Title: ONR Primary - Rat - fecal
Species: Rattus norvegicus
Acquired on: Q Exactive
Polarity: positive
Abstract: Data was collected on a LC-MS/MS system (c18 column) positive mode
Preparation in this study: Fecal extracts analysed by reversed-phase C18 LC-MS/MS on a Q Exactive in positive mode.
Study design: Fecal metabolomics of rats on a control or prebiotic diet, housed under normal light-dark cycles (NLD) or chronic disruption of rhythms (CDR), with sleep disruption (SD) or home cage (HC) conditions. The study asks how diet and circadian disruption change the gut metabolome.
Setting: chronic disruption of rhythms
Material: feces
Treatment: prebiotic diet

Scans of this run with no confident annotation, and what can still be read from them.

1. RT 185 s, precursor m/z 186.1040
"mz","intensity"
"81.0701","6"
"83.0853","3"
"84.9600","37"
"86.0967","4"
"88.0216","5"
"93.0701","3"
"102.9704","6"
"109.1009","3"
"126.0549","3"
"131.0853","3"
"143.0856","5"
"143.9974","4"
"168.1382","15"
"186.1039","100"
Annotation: Fragments with one fitting formula: 143.0856 C11H11+, 131.0853 C10H11+, 109.1009 C8H13+, 93.0701 C7H9+, 86.0967 C5H12N+, 83.0853 C6H11+, 81.0701 C6H9+.

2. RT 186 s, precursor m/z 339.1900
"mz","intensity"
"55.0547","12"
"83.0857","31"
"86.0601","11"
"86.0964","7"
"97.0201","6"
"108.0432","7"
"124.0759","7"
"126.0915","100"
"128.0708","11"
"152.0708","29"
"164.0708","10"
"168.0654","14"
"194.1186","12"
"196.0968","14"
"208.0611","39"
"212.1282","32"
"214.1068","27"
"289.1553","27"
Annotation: Tentative formulas, best first: C17H27N2O5+ (score 0.24, explains 93%). Fragments with one fitting formula: 86.0964 C5H12N+, 86.0601 C4H8NO+, 83.0857 C6H11+, 55.0547 C4H7+.

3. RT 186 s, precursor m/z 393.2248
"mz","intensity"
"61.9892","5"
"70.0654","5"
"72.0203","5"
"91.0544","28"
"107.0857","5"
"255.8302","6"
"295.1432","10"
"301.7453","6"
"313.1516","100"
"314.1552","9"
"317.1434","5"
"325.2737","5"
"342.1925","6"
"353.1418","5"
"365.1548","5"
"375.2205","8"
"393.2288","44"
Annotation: Ion formula probably C20H34NaO6+. A better scan would help confirm this. Much of the strong signal is not assigned to this ion.

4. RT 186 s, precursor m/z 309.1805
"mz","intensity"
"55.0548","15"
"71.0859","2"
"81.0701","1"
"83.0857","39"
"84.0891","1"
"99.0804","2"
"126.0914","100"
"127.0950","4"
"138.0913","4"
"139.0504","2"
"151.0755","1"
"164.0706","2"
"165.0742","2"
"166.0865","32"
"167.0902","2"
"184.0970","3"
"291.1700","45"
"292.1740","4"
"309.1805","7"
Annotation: Ion formula probably C14H26N2NaO4+. The call may need more than this one scan.
Fragment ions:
309.1805 = C14H26N2NaO4+ (precursor)
166.0865 = C9H12NO2+
138.0913 = C8H12NO+
126.0914 = C7H12NO+
83.0857 = C6H11+
55.0548 = C4H7+

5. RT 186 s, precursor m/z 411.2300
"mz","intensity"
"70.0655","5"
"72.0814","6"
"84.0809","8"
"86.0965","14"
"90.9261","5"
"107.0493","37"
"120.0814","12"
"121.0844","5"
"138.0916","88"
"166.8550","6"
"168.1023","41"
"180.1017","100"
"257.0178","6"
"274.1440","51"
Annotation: Ion C24H31N2O4+, likely [M+H]+ of C24H30N2O4; structure open.
Fragment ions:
274.1440 = C16H20NO3+
180.1017 = C10H14NO2+
168.1023 = C9H14NO2+
138.0916 = C8H12NO+
120.0814 = C8H10N+
107.0493 = C7H7O+
86.0965 = C5H12N+
84.0809 = C5H10N+
72.0814 = C4H10N+
70.0655 = C4H8N+

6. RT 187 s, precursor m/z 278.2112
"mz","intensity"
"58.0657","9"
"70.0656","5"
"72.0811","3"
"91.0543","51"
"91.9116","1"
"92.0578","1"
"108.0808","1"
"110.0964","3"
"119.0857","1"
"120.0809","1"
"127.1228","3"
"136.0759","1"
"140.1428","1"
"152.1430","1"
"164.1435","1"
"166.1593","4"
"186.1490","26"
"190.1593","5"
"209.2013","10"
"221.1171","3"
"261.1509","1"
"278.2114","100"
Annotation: Ion C17H28NO2+, likely [M]+ of C17H28NO2; structure open.
Chance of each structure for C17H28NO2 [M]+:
C[N+](C)(CCCCCCCC(=O)O)Cc1ccccc1 (in silico) 0.24
none of these 0.76
Fragment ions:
278.2114 = C17H28NO2+ (precursor)
190.1593 = C13H20N+
186.1490 = C10H20NO2+
166.1593 = C11H20N+
110.0964 = C7H12N+
91.0543 = C7H7+
72.0811 = C4H10N+
70.0656 = C4H8N+
58.0657 = C3H8N+

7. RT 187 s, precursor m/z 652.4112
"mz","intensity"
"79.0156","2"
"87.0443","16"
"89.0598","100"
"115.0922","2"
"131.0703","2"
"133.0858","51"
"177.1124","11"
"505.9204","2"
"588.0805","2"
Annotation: [M+NH4]+ of C28H58O15, probably HO-PEG14-OH, OCCOCCOCCOCCOCCOCCOCCOCCOCCOCCOCCOCCOCCOCCO. Class: Organooxygen compounds.
Chance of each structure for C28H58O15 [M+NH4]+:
HO-PEG14-OH, OCCOCCOCCOCCOCCOCCOCCOCCOCCOCCOCCOCCOCCOCCO 0.86
none of these 0.14
Fragment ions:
177.1124 = C8H17O4+ from *CCOCCOCCOCCO
133.0858 = C6H13O3+ from *CCOCCOCCO
89.0598 = C4H9O2+ from *CCOCCO
87.0443 = C4H7O2+

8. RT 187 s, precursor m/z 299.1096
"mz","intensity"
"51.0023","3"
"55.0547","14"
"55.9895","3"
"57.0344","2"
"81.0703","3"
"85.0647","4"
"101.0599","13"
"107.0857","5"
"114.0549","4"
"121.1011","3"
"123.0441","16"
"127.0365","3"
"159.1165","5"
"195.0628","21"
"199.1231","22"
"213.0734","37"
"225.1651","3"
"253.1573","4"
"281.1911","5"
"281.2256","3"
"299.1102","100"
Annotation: Ion formula probably C12H20NaO7+.
Chance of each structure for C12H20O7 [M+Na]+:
3R-[3R-(3R-Hydroxybutyryloxy)-butyryloxy)buteric acid, CC(O)CC(=O)OC(C)CC(=O)OC(C)CC(=O)O 0.32
none of these 0.68
Fragment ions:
299.1102 = C12H20NaO7+ (precursor)
213.0734 = C8H14NaO5+
195.0628 = C8H12NaO4+
127.0365 = C4H8NaO3+
123.0441 = C7H7O2+
121.1011 = C9H13+
107.0857 = C8H11+
101.0599 = C5H9O2+
85.0647 = C5H9O+
81.0703 = C6H9+
57.0344 = C3H5O+
55.0547 = C4H7+

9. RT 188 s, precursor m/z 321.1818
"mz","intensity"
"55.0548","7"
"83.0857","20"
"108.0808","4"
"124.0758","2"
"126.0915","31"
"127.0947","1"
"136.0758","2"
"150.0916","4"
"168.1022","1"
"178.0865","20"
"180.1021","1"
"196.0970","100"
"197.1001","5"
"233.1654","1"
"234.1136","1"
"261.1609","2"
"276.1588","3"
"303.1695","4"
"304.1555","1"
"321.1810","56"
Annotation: Ion formula probably C17H25N2O4+.
Fragment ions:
321.1810 = C17H25N2O4+ (precursor)
303.1695 = C17H23N2O3+
196.0970 = C10H14NO3+
178.0865 = C10H12NO2+
150.0916 = C9H12NO+
126.0915 = C7H12NO+
108.0808 = C7H10N+
83.0857 = C6H11+
55.0548 = C4H7+

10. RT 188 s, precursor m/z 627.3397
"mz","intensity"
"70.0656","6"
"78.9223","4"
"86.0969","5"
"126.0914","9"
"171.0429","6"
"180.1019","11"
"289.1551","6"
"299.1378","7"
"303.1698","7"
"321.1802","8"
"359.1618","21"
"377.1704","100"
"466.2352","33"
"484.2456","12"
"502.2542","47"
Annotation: Ion formula probably C33H47N4O8+.
Fragment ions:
502.2542 = C26H36N3O7+
484.2456 = C26H34N3O6+
466.2352 = C26H32N3O5+
377.1704 = C19H25N2O6+
359.1618 = C19H23N2O5+
321.1802 = C17H25N2O4+
303.1698 = C17H23N2O3+
299.1378 = C17H19N2O3+
289.1551 = C16H21N2O3+
180.1019 = C10H14NO2+
126.0914 = C7H12NO+
86.0969 = C5H12N+
70.0656 = C4H8N+

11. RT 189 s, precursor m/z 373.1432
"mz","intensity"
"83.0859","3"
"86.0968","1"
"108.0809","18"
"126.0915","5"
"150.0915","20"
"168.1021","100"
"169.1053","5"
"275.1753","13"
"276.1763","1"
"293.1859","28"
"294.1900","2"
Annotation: Tentative formulas, best first: C16H25N2O6S+ (score 0.29, explains 93%). Losses from the precursor: SO3 to 293.1859. Fragments with one fitting formula: 108.0809 C7H10N+.

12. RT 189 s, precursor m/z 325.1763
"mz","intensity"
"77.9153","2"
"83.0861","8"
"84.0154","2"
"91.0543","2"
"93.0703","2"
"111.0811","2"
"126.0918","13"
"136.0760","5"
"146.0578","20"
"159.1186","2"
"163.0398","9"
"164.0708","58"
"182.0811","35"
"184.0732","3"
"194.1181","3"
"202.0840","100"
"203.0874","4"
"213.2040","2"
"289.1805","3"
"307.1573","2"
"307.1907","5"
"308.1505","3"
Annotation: Composition C19H26NaO3+; not identified further. Another ion of the same compound would help confirm this. Much of the strong signal is not assigned to this ion.

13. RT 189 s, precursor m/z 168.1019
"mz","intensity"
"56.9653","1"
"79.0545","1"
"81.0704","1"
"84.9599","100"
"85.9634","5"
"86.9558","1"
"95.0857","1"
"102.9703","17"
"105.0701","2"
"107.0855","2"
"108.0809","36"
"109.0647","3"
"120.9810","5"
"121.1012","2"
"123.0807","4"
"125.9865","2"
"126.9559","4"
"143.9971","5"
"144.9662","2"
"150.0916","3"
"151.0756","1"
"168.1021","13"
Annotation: Ion formula probably C9H14NO2+. Much of the strong signal is not assigned to this ion.

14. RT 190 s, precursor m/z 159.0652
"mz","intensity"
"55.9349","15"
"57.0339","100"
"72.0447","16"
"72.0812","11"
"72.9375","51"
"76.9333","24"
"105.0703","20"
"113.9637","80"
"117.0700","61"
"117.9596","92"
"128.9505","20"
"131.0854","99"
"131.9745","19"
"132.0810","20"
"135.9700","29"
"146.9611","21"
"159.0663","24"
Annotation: Ion formula probably C7H11O4+. A better scan would help confirm this.

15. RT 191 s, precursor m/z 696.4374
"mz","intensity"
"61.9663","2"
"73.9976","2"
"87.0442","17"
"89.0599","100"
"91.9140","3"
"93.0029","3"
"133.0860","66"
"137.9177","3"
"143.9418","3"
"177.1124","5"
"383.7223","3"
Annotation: [M+NH4]+ of C30H62O16, probably HO-PEG15-OH, OCCOCCOCCOCCOCCOCCOCCOCCOCCOCCOCCOCCOCCOCCOCCO.
Chance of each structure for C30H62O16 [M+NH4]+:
HO-PEG15-OH, OCCOCCOCCOCCOCCOCCOCCOCCOCCOCCOCCOCCOCCOCCOCCO 0.88
none of these 0.12
Fragment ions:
177.1124 = C8H17O4+ from *CCOCCOCCOCCO
133.0860 = C6H13O3+ from *CCOCCOCCO
89.0599 = C4H9O2+ from *CCOCCO
87.0442 = C4H7O2+
